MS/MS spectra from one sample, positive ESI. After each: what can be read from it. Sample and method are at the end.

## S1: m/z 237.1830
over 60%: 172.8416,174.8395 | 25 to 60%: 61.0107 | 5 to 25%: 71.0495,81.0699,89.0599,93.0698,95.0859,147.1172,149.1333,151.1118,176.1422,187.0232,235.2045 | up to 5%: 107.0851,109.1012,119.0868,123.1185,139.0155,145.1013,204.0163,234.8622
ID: C15H25O2+; most likely C15H24O2 as [M+H]+. No structure assigned. Much of the strong signal is not assigned to this ion. Eluted at 7.9 min.

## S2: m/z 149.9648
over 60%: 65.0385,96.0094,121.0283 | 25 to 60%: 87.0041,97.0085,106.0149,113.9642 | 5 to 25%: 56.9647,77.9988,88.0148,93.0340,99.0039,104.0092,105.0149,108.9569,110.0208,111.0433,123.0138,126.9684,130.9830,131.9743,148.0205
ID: No confident formula. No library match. Eluted at 1.7 min.

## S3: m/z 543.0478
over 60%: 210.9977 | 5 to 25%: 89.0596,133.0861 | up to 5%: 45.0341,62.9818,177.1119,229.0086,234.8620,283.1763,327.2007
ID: Fragments with one fitting formula: 133.0861 C6H13O3+, 89.0596 C4H9O2+. No confident formula. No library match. Eluted at 12.7 min.

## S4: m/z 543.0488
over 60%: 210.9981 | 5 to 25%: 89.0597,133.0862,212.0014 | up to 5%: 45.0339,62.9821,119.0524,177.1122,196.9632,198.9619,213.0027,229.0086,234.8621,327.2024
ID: Fragments with one fitting formula: 133.0862 C6H13O3+, 89.0597 C4H9O2+. No confident formula. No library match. Eluted at 15.2 min.

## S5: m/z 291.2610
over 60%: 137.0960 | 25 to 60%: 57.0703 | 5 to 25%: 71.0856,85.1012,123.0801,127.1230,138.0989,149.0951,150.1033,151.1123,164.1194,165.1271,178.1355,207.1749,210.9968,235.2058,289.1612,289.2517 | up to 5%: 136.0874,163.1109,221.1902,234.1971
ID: Fragments with one fitting formula: 85.1012 C6H13+, 71.0856 C5H11+, 57.0703 C4H9+. No confident formula. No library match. Eluted at 14.2 min.

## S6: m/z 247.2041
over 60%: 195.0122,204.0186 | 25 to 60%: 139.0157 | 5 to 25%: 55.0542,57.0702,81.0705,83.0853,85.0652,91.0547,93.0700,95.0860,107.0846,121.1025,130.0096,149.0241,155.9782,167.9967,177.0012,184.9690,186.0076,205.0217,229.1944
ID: Tentative composition C17H27O+. Much of the strong signal is not assigned to this ion. Eluted at 8.1 min.

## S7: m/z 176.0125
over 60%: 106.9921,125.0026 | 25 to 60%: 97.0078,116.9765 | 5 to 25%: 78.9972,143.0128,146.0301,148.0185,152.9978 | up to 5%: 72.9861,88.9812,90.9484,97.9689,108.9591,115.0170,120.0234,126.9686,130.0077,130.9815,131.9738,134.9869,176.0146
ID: Reads as calcium adduct ion (CaC8H8O2+). Eluted at 3.6 min.

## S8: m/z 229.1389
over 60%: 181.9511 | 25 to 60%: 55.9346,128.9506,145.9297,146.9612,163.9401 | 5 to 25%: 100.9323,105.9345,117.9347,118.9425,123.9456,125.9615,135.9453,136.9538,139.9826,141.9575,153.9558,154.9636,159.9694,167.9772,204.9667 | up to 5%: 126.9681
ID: Reads as inorganic or metal-containing ion. Eluted at 5.8 min.

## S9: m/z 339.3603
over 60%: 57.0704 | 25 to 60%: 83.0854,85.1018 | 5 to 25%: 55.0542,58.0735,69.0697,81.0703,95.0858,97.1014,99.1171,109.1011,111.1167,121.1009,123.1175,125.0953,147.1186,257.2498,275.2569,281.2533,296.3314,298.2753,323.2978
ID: Formula candidates: C23H47O+, score 0.78. The first would be C23H46O as [M+H]+. Under C23H47O+: fragment formulas: 123.1175 C9H15+, 111.1167 C8H15+, 109.1011 C8H13+, 99.1171 C7H15+, 97.1014 C7H13+, 95.0858 C7H11+, 85.1018 C6H13+, 83.0854 C6H11+, 81.0703 C6H9+, 69.0697 C5H9+, 57.0704 C4H9+, 55.0542 C4H7+. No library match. Eluted at 11.1 min.

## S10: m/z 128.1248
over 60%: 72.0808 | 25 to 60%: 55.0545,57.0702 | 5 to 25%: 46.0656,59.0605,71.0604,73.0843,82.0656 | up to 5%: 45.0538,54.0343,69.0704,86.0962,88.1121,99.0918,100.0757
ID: C7H15N2+; most likely C7H14N2 as [M+H]+. No structure assigned. The selected precursor is its M+1 isotope peak. Eluted at 14.6 min.

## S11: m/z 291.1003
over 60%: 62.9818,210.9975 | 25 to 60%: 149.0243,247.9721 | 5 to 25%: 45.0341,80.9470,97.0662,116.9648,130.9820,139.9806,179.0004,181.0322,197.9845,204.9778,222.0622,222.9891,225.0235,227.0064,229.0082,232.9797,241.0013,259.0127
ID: Fragments with one fitting formula: 45.0341 C2H5O+. No confident formula. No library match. Eluted at 5.9 min.

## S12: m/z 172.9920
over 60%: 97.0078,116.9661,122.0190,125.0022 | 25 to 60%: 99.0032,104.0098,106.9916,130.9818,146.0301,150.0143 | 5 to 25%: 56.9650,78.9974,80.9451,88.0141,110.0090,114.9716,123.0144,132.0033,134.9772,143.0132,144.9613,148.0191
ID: Neutral losses: C2H4 to 144.9613, C2H2O to 130.9818. No confident formula. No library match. Eluted at 2.7 min.

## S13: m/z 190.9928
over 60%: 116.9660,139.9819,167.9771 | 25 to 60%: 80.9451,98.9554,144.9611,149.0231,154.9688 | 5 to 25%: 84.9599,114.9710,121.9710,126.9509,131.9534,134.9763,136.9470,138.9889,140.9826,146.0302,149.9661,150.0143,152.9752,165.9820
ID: Reads as inorganic or metal-containing ion. Eluted at 0.1 min.

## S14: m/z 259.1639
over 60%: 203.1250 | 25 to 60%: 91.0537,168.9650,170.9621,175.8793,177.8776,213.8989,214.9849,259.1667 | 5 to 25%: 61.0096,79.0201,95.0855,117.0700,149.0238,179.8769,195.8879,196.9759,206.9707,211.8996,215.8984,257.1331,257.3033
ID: Tentative composition C15H24NaO2+. This ion alone may not settle the call. Much of the strong signal is not assigned to this ion. Eluted at 7.9 min.

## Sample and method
Organism: Taonia atomaria
Mass spectrometer: LCMS-qTOF
Preparation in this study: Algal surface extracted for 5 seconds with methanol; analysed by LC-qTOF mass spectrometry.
Extract: methanol, 5 s surface rinse
Material: algal surface extract
Dataset: Taonia atomaria COHESION project surface extract
